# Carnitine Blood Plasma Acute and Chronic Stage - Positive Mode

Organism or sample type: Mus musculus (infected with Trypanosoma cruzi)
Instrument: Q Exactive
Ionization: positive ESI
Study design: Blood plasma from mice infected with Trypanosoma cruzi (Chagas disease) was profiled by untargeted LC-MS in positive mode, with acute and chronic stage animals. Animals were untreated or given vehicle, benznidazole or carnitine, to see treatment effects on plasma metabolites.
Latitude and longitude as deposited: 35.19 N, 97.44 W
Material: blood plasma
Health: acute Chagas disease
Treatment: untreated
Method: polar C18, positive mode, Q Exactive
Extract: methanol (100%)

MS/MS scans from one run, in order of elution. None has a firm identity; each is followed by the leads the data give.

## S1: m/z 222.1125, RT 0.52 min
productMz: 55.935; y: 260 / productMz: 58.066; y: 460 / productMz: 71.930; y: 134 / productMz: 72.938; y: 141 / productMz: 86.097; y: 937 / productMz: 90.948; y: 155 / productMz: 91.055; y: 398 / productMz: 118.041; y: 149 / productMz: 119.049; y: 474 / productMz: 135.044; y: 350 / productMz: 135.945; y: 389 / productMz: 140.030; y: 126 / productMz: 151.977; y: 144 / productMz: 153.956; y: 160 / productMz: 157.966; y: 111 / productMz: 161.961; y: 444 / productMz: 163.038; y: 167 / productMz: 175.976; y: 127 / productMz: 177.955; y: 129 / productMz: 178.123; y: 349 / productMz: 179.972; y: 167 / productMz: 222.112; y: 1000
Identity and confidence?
C12H16NO3+; most likely C12H15NO3 as [M+H]+. No structure assigned. (p = 0.81).
Annotated peaks: 222.112: precursor | 178.123: C11H16NO+ | 135.044: C8H7O2+ | 119.049: C8H7O+ | 118.041: C8H6O+• | 91.055: C7H7+ | 86.097: C5H12N+ | 58.066: C3H8N+

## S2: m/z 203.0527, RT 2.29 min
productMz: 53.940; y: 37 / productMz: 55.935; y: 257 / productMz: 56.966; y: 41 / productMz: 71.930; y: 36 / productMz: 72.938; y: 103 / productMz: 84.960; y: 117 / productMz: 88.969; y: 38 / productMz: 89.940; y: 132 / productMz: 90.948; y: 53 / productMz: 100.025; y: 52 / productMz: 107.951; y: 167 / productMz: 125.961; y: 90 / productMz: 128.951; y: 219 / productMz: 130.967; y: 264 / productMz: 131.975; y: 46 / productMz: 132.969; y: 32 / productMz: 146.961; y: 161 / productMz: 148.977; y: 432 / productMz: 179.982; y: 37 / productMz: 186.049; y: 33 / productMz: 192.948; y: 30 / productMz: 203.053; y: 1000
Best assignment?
Reads as inorganic or metal-containing ion. (p = 0.80)

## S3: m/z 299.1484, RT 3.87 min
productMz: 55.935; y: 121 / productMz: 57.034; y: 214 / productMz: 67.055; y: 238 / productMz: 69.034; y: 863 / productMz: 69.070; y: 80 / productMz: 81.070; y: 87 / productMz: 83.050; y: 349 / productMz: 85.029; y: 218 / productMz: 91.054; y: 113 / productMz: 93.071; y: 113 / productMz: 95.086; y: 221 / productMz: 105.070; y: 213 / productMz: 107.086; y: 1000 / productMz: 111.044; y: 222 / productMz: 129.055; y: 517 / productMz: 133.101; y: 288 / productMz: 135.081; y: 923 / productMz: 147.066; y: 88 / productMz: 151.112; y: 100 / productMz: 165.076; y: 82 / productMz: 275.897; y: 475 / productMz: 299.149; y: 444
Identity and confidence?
C15H23O6+; most likely C15H22O6 as [M+H]+. No structure assigned. This scan alone may not settle the call. (p = 0.81).
Candidates for C15H22O6 [M+H]+, with the chance of each: 11% Cc1ccc(C2OCC(O)C(C(O)C(O)CO)O2)cc1C | 9% Cc1ccc(C2OC(CO)C(O)C(C(O)CO)O2)cc1C | 4% Cc1ccc(C2OCC(O)C(C(O)C(O)CO)O2)c(C)c1 | 76% not listed
Annotated peaks: 299.149: precursor | 165.076: C6H13O5+ | 151.112: C10H15O+ | 147.066: C6H11O4+ | 135.081: C9H11O+ | 133.101: C10H13+ | 129.055: C6H9O3+ | 111.044: C6H7O2+ | 107.086: C8H11+ | 105.070: C8H9+ | 95.086: C7H11+ | 93.071: C7H9+ | 91.054: C7H7+ | 85.029: C4H5O2+ | 83.050: C5H7O+ | 81.070: C6H9+ | 69.070: C5H9+ | 69.034: C4H5O+ | 67.055: C5H7+ | 57.034: C3H5O+

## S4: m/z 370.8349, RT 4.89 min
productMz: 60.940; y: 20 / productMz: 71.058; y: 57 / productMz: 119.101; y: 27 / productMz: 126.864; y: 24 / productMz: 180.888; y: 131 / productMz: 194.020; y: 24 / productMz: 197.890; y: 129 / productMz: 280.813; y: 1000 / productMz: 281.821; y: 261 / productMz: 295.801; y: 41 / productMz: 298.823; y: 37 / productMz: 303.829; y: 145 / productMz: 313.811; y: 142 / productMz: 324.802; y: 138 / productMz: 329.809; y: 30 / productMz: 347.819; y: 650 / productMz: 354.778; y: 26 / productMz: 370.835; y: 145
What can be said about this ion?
Reads as inorganic or metal-containing ion. (p = 0.80)

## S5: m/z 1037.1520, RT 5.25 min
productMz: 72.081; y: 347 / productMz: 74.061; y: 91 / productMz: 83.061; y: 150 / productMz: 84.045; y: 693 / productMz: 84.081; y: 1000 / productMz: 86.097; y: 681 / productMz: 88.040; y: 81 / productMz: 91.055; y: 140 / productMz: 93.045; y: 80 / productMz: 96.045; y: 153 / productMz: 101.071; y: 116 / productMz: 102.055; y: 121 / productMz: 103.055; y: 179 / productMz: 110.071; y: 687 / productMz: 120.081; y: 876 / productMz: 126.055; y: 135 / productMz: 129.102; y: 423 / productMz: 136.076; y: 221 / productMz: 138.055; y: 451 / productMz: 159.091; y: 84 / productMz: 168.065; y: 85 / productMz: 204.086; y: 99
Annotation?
By mass alone: 159.091 C10H11N2+, 126.055 C6H8NO2+, 120.081 C8H10N+, 110.071 C5H8N3+, 103.055 C8H7+, 102.055 C4H8NO2+, 101.071 C4H9N2O+, 96.045 C5H6NO+, 93.045 C5H5N2+, 91.055 C7H7+, 88.040 C3H6NO2+, 86.097 C5H12N+, 84.081 C5H10N+, 84.045 C4H6NO+, 83.061 C4H7N2+, 74.061 C3H8NO+, 72.081 C4H10N+. Possible markers: 120.081 (phenylalanine immonium), 110.071 (histidine immonium), 86.097 (leucine or isoleucine immonium). No formula scored well. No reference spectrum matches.

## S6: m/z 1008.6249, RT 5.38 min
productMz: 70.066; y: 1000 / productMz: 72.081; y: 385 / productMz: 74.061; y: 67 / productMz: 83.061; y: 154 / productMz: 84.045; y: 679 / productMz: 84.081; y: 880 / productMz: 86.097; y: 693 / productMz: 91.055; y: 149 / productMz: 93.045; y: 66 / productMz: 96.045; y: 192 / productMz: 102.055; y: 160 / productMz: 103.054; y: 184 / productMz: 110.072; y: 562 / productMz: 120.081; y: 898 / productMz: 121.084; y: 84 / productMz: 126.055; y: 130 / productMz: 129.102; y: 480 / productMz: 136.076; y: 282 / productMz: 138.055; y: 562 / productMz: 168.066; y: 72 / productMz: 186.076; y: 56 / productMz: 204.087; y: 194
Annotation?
By mass alone: 138.055 C7H8NO2+, 136.076 C8H10NO+, 129.102 C6H13N2O+, 120.081 C8H10N+, 110.072 C5H8N3+, 103.054 C8H7+, 102.055 C4H8NO2+, 96.045 C5H6NO+, 93.045 C5H5N2+, 91.055 C7H7+, 86.097 C5H12N+, 84.081 C5H10N+, 84.045 C4H6NO+, 83.061 C4H7N2+, 74.061 C3H8NO+, 72.081 C4H10N+, 70.066 C4H8N+. Possible markers: 136.076 (tyrosine immonium), 120.081 (phenylalanine immonium), 110.072 (histidine immonium). No formula scored well. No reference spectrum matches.

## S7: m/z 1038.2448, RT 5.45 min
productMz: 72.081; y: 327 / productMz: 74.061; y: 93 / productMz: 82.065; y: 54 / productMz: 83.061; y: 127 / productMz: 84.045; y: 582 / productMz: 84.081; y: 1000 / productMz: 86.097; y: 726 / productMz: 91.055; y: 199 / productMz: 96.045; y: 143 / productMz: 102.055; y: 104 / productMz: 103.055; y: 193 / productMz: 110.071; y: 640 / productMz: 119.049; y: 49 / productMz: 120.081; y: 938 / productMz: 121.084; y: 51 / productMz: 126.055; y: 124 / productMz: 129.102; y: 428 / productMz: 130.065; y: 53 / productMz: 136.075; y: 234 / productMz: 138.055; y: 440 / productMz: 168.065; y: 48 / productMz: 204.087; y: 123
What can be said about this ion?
By mass alone: 130.065 C9H8N+, 126.055 C6H8NO2+, 120.081 C8H10N+, 110.071 C5H8N3+, 103.055 C8H7+, 102.055 C4H8NO2+, 96.045 C5H6NO+, 91.055 C7H7+, 86.097 C5H12N+, 84.081 C5H10N+, 84.045 C4H6NO+, 83.061 C4H7N2+, 82.065 C5H8N+, 74.061 C3H8NO+, 72.081 C4H10N+. Possible markers: 120.081 (phenylalanine immonium), 110.071 (histidine immonium), 91.055 (benzyl or tropylium). No formula scored well. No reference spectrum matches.

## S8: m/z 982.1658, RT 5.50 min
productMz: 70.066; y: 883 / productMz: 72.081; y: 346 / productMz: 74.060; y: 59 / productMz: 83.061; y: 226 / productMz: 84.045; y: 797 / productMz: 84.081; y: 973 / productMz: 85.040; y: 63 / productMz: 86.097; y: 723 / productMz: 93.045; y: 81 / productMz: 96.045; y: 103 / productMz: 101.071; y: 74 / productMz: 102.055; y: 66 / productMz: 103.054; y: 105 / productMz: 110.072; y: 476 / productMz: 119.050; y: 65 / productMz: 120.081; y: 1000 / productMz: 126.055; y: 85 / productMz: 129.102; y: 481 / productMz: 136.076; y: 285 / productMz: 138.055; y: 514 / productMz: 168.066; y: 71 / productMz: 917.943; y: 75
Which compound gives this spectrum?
By mass alone: 126.055 C6H8NO2+, 120.081 C8H10N+, 110.072 C5H8N3+, 103.054 C8H7+, 102.055 C4H8NO2+, 101.071 C4H9N2O+, 96.045 C5H6NO+, 93.045 C5H5N2+, 86.097 C5H12N+, 85.040 C3H5N2O+, 84.081 C5H10N+, 84.045 C4H6NO+, 83.061 C4H7N2+, 74.060 C3H8NO+, 72.081 C4H10N+, 70.066 C4H8N+. Possible markers: 120.081 (phenylalanine immonium), 110.072 (histidine immonium), 86.097 (leucine or isoleucine immonium). No formula scored well. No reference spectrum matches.

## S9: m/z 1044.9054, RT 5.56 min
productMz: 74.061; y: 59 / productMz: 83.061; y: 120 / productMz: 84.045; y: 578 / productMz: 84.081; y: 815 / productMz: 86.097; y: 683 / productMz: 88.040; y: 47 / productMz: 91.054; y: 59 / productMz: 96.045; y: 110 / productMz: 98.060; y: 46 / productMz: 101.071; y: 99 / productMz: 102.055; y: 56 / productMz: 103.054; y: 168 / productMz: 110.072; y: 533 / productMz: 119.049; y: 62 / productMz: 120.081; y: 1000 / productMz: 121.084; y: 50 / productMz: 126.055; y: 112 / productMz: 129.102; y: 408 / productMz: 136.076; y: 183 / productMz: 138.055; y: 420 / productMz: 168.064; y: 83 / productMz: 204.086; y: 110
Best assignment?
By mass alone: 136.076 C8H10NO+, 126.055 C6H8NO2+, 120.081 C8H10N+, 110.072 C5H8N3+, 103.054 C8H7+, 102.055 C4H8NO2+, 101.071 C4H9N2O+, 96.045 C5H6NO+, 91.054 C7H7+, 86.097 C5H12N+, 84.081 C5H10N+, 84.045 C4H6NO+, 83.061 C4H7N2+, 74.061 C3H8NO+. Possible markers: 136.076 (tyrosine immonium), 120.081 (phenylalanine immonium), 110.072 (histidine immonium). No formula scored well. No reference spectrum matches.

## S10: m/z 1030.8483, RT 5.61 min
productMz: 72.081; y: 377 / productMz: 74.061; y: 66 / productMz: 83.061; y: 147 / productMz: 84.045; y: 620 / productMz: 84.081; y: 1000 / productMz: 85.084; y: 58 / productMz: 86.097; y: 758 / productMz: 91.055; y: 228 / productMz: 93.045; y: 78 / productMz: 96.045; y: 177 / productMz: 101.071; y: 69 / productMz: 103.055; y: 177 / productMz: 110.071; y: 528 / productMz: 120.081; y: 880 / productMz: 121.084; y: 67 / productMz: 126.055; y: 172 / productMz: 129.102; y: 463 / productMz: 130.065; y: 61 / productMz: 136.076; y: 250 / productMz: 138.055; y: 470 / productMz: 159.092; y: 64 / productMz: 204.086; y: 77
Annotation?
By mass alone: 159.092 C10H11N2+, 130.065 C9H8N+, 126.055 C6H8NO2+, 120.081 C8H10N+, 110.071 C5H8N3+, 103.055 C8H7+, 101.071 C4H9N2O+, 96.045 C5H6NO+, 93.045 C5H5N2+, 91.055 C7H7+, 86.097 C5H12N+, 84.081 C5H10N+, 84.045 C4H6NO+, 83.061 C4H7N2+, 74.061 C3H8NO+, 72.081 C4H10N+. Possible markers: 120.081 (phenylalanine immonium), 110.071 (histidine immonium), 91.055 (benzyl or tropylium). No formula scored well. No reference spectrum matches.

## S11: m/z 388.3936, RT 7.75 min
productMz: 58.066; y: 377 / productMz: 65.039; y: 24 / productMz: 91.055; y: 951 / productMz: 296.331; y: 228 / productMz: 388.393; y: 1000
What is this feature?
[M]+ of C27H50N; probably N-Benzyldimethylstearyl ammonium, CCCCCCCCCCCCCCCCCC[N+](C)(C)Cc1ccccc1 or a near isomer. Class: Benzene and substituted derivatives. (p = 0.87).
Candidates for C27H50N [M]+, with the chance of each: 87% N-Benzyldimethylstearyl ammonium, CCCCCCCCCCCCCCCCCC[N+](C)(C)Cc1ccccc1 | 13% not listed
Annotated peaks: 388.393: precursor | 296.331: C20H42N+ | 91.055: C7H7+ | 58.066: C3H8N+

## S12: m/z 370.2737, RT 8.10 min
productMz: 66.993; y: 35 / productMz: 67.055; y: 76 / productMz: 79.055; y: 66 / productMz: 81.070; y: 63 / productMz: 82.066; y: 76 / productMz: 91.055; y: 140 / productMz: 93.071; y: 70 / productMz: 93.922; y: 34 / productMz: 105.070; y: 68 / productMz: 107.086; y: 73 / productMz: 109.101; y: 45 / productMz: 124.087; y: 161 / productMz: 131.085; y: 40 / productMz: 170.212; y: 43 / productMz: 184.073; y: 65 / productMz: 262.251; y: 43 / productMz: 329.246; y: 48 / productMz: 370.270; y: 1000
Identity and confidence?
By mass alone: 124.087 C6H10N3+, 109.101 C8H13+, 107.086 C8H11+, 105.070 C8H9+, 93.071 C7H9+, 91.055 C7H7+, 82.066 C5H8N+, 81.070 C6H9+, 79.055 C6H7+, 67.055 C5H7+. Possible markers: 91.055 (benzyl or tropylium). No formula scored well. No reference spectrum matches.

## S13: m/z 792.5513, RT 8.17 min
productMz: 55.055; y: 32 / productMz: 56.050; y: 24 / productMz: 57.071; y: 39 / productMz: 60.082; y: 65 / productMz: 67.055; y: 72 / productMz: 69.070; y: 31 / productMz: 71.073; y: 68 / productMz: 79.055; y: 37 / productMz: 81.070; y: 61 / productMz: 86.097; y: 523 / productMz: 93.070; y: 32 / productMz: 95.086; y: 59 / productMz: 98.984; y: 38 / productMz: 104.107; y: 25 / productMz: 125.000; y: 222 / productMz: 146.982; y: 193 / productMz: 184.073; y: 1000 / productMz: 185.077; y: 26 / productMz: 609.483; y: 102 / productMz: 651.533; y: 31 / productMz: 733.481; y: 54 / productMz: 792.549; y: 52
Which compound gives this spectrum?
Best ion formula, uncertain: C43H80NNaO8P+. Class: Glycerophospholipids. (p = 0.66).
Annotated peaks: 792.549: precursor | 733.481: C40H71NaO8P+ | 146.982: C2H5NaO4P+ | 95.086: C7H11+ | 86.097: C5H12N+ | 81.070: C6H9+ | 67.055: C5H7+ | 60.082: C3H10N+

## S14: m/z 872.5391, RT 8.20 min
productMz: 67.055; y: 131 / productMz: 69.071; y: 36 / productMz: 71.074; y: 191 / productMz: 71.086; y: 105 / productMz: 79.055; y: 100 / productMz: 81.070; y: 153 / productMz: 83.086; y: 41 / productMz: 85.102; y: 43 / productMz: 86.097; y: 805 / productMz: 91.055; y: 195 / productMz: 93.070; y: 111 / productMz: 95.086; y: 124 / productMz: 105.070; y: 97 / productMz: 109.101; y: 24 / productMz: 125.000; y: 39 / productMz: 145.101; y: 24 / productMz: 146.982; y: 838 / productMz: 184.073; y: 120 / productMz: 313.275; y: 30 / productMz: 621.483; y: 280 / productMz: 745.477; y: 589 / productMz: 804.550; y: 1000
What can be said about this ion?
By mass alone: 105.070 C8H9+, 95.086 C7H11+, 93.070 C7H9+, 91.055 C7H7+, 86.097 C5H12N+, 81.070 C6H9+, 79.055 C6H7+, 71.086 C5H11+, 67.055 C5H7+. Possible markers: 91.055 (benzyl or tropylium). No formula scored well. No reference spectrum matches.

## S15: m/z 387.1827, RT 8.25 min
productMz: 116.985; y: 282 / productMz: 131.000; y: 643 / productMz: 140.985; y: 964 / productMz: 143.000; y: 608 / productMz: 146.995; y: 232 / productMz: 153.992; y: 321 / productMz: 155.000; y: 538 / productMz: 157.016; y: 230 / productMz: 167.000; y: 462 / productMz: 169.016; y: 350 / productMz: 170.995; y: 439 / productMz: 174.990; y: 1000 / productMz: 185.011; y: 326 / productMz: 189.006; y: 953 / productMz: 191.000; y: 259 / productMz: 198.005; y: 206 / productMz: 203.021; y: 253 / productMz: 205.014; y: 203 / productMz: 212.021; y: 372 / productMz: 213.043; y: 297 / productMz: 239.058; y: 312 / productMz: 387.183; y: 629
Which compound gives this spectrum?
Reads as metal adduct ion. (p = 0.83)

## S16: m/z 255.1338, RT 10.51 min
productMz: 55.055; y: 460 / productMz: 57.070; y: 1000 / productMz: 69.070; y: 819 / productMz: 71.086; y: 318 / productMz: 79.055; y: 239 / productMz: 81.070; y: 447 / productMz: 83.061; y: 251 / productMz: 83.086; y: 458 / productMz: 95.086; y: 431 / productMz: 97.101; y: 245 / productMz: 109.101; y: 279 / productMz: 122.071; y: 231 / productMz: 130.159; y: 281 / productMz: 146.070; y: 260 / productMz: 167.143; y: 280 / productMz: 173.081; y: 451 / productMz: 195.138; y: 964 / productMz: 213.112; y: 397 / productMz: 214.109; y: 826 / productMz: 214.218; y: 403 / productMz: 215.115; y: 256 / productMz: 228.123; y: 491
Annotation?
Precursor loses HCN to 228.123. Tentative formulas, best first: C12H19N2O4+, score 0.52. If C12H19N2O4+: main product ions: 228.123 C11H18NO4+, 214.109 C10H16NO4+, 213.112 C11H17O4+, 173.081 C8H13O4+, 167.143 C11H19O+, 109.101 C8H13+, 97.101 C7H13+, 95.086 C7H11+, 83.086 C6H11+, 83.061 C4H7N2+, 81.070 C6H9+, 79.055 C6H7+, 71.086 C5H11+, 69.070 C5H9+, 57.070 C4H9+, 55.055 C4H7+. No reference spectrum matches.
